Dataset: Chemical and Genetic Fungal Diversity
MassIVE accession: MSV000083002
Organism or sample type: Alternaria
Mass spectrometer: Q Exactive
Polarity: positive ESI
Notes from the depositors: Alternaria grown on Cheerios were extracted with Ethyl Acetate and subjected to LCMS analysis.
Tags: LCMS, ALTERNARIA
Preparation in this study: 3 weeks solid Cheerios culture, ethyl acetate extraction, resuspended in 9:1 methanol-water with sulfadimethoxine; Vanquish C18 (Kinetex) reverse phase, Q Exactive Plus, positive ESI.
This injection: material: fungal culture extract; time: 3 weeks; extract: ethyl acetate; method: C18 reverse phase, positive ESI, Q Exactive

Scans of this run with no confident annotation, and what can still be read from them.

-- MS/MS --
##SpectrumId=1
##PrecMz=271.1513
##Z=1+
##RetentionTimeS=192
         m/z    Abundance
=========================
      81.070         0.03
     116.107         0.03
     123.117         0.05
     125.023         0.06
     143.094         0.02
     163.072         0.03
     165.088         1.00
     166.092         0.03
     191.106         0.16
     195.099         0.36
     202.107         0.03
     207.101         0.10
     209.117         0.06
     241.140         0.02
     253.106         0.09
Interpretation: Tentative composition C12H24NaO5+. This ion alone may not settle the call.
Annotated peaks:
  m/z 123.117 C9H15+
  m/z 165.088 C8H14NaO2+
  m/z 195.099 C9H16NaO3+ (C3H8O2 lost)

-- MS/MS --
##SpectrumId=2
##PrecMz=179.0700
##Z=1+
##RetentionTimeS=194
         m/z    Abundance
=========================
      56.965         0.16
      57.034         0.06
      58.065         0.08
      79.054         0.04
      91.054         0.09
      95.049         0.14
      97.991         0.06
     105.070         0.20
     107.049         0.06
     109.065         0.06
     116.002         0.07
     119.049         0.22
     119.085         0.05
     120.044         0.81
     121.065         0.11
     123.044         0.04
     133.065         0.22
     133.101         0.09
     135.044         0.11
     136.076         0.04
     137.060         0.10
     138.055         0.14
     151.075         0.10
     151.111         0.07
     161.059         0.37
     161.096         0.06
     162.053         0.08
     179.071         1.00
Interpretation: Likely formula C10H10O3 ([M+H]+, ion C10H11O3+).
Annotated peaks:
  m/z 57.034 C3H5O+
  m/z 79.054 C6H7+
  m/z 91.054 C7H7+ (C3H4O3 lost)
  m/z 95.049 C6H7O+ (C4H4O2 lost)
  m/z 105.070 C8H9+ (C2H2O3 lost)
  m/z 107.049 C7H7O+ (C3H4O2 lost)
  m/z 109.065 C7H9O+ (C3H2O2 lost)
  m/z 119.049 C8H7O+ (C2H4O2 lost)
  m/z 121.065 C8H9O+ (C2H2O2 lost)
  m/z 123.044 C7H7O2+ (C3H4O lost)
  m/z 133.065 C9H9O+ (CH2O2 lost)
  m/z 135.044 C8H7O2+ (C2H4O lost)
  m/z 137.060 C8H9O2+ (C2H2O lost)
  m/z 151.075 C9H11O2+ (CO lost)
  m/z 161.059 C10H9O2+ (H2O lost)
  m/z 179.071 C10H11O3+ precursor

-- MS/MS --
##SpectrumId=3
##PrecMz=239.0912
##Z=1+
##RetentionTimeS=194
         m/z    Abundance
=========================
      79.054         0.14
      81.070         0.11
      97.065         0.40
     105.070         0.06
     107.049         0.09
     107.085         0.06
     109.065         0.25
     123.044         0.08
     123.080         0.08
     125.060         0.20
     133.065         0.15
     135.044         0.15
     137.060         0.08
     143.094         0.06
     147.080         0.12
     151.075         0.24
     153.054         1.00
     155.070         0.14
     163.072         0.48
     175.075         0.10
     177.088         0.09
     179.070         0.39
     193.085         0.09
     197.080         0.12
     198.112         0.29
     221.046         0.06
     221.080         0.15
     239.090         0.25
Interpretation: Likely formula C12H14O5 ([M+H]+, ion C12H15O5+).
Annotated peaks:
  m/z 79.054 C6H7+
  m/z 81.070 C6H9+
  m/z 97.065 C6H9O+
  m/z 105.070 C8H9+
  m/z 107.049 C7H7O+
  m/z 107.085 C8H11+
  m/z 109.065 C7H9O+
  m/z 123.044 C7H7O2+
  m/z 123.080 C8H11O+
  m/z 125.060 C7H9O2+
  m/z 133.065 C9H9O+
  m/z 135.044 C8H7O2+
  m/z 137.060 C8H9O2+
  m/z 147.080 C10H11O+ (C2H4O4 lost)
  m/z 151.075 C9H11O2+ (C3H4O3 lost)
  m/z 153.054 C8H9O3+ (C4H6O2 lost)
  m/z 155.070 C8H11O3+ (C4H4O2 lost)
  m/z 175.075 C11H11O2+ (CH2O2 + H2O lost)
  m/z 179.070 C10H11O3+ (C2H4O2 lost)
  m/z 193.085 C11H13O3+ (CH2O2 lost)
  m/z 197.080 C10H13O4+ (C2H2O lost)
  m/z 221.080 C12H13O4+ (H2O lost)
  m/z 239.090 C12H15O5+ precursor

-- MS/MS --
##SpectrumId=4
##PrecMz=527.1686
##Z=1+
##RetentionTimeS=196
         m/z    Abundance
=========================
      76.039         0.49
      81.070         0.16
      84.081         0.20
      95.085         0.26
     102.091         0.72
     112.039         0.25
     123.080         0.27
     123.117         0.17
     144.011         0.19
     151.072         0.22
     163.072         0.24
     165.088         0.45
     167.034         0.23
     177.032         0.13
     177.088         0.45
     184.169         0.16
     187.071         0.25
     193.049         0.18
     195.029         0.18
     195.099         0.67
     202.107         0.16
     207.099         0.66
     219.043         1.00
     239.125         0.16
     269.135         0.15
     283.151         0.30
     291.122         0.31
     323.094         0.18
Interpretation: Small ions: 123.117 C9H15+, 123.080 C8H11O+, 112.039 C5H6NO2+, 102.091 C5H12NO+, 95.085 C7H11+, 84.081 C5H10N+, 81.070 C6H9+, 76.039 C2H6NO2+. Possible markers: 84.081 (lysine or pipecolate immonium). No confident formula. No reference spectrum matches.

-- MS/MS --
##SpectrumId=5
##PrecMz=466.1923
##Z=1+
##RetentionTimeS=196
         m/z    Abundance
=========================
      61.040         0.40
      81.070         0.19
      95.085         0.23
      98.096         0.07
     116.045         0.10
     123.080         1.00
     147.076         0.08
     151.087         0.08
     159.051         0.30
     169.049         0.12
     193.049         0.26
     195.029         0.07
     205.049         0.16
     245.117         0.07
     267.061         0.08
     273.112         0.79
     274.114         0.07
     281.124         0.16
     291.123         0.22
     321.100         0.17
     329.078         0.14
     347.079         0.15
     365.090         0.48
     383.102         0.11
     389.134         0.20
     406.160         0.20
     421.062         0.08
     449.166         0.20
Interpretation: Tentative composition C20H28N5O8+.
Annotated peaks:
  m/z 81.070 C6H9+
  m/z 95.085 C7H11+
  m/z 98.096 C6H12N+
  m/z 116.045 C3H6N3O2+
  m/z 123.080 C8H11O+
  m/z 147.076 C5H11N2O3+
  m/z 151.087 C8H11N2O+
  m/z 159.051 C4H7N4O3+
  m/z 169.049 C8H9O4+
  m/z 193.049 C10H9O4+
  m/z 195.029 C9H7O5+
  m/z 205.049 C11H9O4+
  m/z 245.117 C15H17O3+
  m/z 267.061 C11H11N2O6+
  m/z 273.112 C16H17O4+
  m/z 281.124 C12H17N4O4+
  m/z 291.123 C16H19O5+
  m/z 389.134 C19H21N2O7+ (CH7N3O lost)
  m/z 406.160 C19H24N3O7+ (CH4N2O lost)
  m/z 449.166 C20H25N4O8+ (NH3 lost)

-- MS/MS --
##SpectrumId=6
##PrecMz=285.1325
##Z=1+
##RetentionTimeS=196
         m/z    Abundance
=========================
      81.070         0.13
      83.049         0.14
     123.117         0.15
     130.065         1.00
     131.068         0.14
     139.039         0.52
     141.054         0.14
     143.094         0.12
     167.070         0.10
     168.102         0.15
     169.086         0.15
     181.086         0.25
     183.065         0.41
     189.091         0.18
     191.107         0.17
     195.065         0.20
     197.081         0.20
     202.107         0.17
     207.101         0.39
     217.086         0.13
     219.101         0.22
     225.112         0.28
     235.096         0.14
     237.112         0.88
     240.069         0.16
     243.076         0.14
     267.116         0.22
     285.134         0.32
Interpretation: Likely formula C14H20O6 ([M+H]+, ion C14H21O6+).
Annotated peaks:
  m/z 81.070 C6H9+
  m/z 83.049 C5H7O+
  m/z 123.117 C9H15+
  m/z 139.039 C7H7O3+
  m/z 141.054 C7H9O3+
  m/z 167.070 C9H11O3+
  m/z 169.086 C9H13O3+
  m/z 181.086 C10H13O3+
  m/z 183.065 C9H11O4+
  m/z 189.091 C12H13O2+ (C2H8O4 lost)
  m/z 191.107 C12H15O2+ (C2H6O4 lost)
  m/z 195.065 C10H11O4+ (C4H10O2 lost)
  m/z 197.081 C10H13O4+ (C4H8O2 lost)
  m/z 207.101 C12H15O3+ (C2H6O3 lost)
  m/z 217.086 C13H13O3+ (CH8O3 lost)
  m/z 219.101 C13H15O3+ (CH6O3 lost)
  m/z 225.112 C12H17O4+ (C2H4O2 lost)
  m/z 235.096 C13H15O4+ (CH6O2 lost)
  m/z 237.112 C13H17O4+ (CH4O2 lost)
  m/z 285.134 C14H21O6+ precursor

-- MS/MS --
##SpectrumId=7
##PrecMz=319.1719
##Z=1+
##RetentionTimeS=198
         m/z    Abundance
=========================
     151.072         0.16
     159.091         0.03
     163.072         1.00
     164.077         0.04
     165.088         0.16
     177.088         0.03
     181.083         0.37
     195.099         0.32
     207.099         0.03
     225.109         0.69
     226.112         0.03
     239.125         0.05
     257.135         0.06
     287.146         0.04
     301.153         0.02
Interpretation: [M+H]+ of C11H22N6O5; a weak lead is COCN(CO)c1nc(NCO)nc(N(COC)COC)n1 or something close to it.
Annotated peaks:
  m/z 163.072 C6H7N6+
  m/z 165.088 C6H9N6+
  m/z 225.109 C8H13N6O2+ (C3H10O3 lost)
  m/z 239.125 C9H15N6O2+ (C2H8O3 lost)
  m/z 257.135 C9H17N6O3+ (C2H6O2 lost)
Structure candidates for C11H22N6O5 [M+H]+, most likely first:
  30% COCN(CO)c1nc(NCO)nc(N(COC)COC)n1
  24% COCNc1nc(N(CO)COC)nc(N(CO)COC)n1
  46% other

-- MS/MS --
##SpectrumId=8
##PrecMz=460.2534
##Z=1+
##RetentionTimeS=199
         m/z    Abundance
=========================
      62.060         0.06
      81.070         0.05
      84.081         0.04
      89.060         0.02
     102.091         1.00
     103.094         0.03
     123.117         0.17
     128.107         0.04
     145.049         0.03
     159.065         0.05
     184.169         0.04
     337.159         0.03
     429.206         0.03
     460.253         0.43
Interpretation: Tentative composition C22H38NO9+. A better scan would help confirm this.
Annotated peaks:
  m/z 62.060 C2H8NO+
  m/z 81.070 C6H9+
  m/z 102.091 C5H12NO+
  m/z 123.117 C9H15+
  m/z 128.107 C7H14NO+
  m/z 159.065 C7H11O4+
  m/z 460.253 C22H38NO9+ precursor

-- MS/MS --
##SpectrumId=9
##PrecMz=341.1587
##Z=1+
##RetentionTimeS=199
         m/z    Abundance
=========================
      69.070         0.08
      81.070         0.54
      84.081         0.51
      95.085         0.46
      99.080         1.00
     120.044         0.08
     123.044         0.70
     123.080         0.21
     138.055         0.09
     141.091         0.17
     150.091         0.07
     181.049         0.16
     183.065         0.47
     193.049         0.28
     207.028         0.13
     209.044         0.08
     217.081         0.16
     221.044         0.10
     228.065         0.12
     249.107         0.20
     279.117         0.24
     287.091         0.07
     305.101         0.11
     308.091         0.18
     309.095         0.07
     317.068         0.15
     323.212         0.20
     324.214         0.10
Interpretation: Small ions: 150.091 C9H12NO+, 141.091 C8H13O2+, 138.055 C7H8NO2+, 123.080 C8H11O+, 123.044 C7H7O2+, 99.080 C6H11O+, 95.085 C7H11+, 84.081 C5H10N+, 81.070 C6H9+, 69.070 C5H9+. Possible markers: 84.081 (lysine or pipecolate immonium). No confident formula. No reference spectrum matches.

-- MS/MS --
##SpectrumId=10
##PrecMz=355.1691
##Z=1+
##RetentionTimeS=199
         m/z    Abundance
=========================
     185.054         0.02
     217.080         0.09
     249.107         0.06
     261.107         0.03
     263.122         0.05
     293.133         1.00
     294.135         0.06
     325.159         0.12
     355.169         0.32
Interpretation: Tentative composition C12H24N6NaO5+.
Annotated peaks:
  m/z 249.107 C8H14N6NaO2+
  m/z 263.122 C9H16N6NaO2+ (C3H8O3 lost)
  m/z 293.133 C10H18N6NaO3+ (C2H6O2 lost)
  m/z 325.159 C11H22N6NaO4+ (CH2O lost)
  m/z 355.169 C12H24N6NaO5+ precursor
Structure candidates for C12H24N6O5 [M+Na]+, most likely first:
  20% COCN(COC)c1nc(NCO)nc(N(COC)COC)n1
  15% COCNc1nc(N(CO)COC)nc(N(COC)COC)n1
  65% other

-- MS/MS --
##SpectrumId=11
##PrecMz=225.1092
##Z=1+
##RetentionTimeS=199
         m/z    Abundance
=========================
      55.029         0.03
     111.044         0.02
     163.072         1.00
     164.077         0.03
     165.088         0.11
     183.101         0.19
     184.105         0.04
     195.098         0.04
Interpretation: Neutral losses: C2H4O2 to 165.088. Tentative formulas, best first: C10H18NaO4+ 0.21. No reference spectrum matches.

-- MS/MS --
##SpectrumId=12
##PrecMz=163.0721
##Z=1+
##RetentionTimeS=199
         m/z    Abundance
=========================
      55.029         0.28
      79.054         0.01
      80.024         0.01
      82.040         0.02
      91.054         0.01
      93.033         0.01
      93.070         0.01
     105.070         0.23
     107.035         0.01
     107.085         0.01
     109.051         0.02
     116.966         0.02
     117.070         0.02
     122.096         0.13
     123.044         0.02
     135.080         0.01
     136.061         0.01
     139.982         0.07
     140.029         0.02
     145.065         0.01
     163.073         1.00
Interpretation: Small ions: 109.051 C4H5N4+, 82.040 C3H4N3+, 55.029 C2H3N2+. No confident formula. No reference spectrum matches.

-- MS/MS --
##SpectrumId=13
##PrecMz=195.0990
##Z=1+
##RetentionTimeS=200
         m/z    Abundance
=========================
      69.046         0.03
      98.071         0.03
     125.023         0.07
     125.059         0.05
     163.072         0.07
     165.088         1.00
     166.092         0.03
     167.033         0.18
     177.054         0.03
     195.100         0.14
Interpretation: Neutral losses: CH2O to 165.088. No confident formula. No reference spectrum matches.

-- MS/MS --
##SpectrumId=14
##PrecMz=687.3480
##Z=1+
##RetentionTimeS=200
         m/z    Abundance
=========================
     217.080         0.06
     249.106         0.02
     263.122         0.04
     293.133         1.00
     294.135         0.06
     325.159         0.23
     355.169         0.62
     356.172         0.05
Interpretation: Tentative composition C24H48N12NaO10+. This ion alone may not settle the call.
Annotated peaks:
  m/z 217.080 C7H10N6NaO+
  m/z 263.122 C9H16N6NaO2+
  m/z 355.169 C12H24N6NaO5+

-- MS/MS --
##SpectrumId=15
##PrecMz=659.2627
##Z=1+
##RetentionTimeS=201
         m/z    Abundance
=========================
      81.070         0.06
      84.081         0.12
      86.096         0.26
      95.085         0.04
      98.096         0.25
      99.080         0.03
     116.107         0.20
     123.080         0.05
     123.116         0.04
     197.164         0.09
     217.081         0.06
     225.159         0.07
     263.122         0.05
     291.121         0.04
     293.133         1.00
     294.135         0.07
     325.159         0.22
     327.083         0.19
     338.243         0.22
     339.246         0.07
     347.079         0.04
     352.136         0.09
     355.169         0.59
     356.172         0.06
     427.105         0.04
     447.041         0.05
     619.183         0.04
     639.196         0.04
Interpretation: Small ions: 116.107 C6H14NO+, 98.096 C6H12N+, 86.096 C5H12N+, 84.081 C5H10N+, 81.070 C6H9+. Possible markers: 86.096 (leucine or isoleucine immonium). No confident formula. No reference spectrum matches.
